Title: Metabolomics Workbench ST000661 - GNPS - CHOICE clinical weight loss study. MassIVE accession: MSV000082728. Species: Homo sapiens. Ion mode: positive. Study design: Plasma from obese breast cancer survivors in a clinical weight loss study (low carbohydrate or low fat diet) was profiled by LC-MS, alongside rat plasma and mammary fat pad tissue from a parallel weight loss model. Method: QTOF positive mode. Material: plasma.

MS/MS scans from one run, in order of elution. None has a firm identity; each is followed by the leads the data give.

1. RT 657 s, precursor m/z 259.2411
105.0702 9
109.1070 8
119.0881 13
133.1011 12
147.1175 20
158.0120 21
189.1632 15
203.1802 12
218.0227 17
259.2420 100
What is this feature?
Ion formula probably C19H31+.

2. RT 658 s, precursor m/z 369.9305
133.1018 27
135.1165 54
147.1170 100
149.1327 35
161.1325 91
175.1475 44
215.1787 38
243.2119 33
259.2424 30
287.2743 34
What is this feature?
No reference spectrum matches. No confident formula. Small ions: 161.1325 C12H17+, 149.1327 C11H17+, 147.1170 C11H15+, 135.1165 C10H15+, 133.1018 C10H13+.

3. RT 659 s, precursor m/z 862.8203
563.5055 27 C36H67O4+
563.5401 59 C37H71O3+
565.5527 72
565.5862 11
575.5073 22
577.5208 19 C37H69O4+
589.5159 13
589.5553 100 C39H73O3+
591.5750 20 C39H75O3+
603.5323 19
What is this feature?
Ion formula probably C55H108NO5+.

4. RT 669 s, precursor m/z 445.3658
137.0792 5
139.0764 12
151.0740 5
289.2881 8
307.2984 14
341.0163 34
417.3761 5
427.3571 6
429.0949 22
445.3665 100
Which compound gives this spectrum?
The ion is C29H49O3+. A better scan would help confirm this.

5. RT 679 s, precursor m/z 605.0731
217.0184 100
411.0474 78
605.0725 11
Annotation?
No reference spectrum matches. Ranked ion formulas (unconfirmed): C21H21N2O19+ (90% of fragment height).

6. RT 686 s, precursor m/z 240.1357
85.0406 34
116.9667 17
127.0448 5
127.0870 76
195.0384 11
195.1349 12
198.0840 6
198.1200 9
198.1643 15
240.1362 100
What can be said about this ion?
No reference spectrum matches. No confident formula. Small ions: 127.0870 C6H11N2O+, 85.0406 C3H5N2O+.

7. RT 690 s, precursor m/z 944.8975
575.5039 6 C37H67O4+
601.5194 19
645.6169 100 C43H81O3+
647.6323 93 C43H83O3+
671.6299 22
673.6429 8
927.8700 21
What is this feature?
Ion formula probably C61H118NO5+.

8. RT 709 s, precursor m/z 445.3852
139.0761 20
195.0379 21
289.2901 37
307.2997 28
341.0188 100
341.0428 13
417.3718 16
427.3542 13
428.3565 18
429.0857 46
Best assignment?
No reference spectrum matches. No confident formula. Small ions: 139.0761 C8H11O2+.
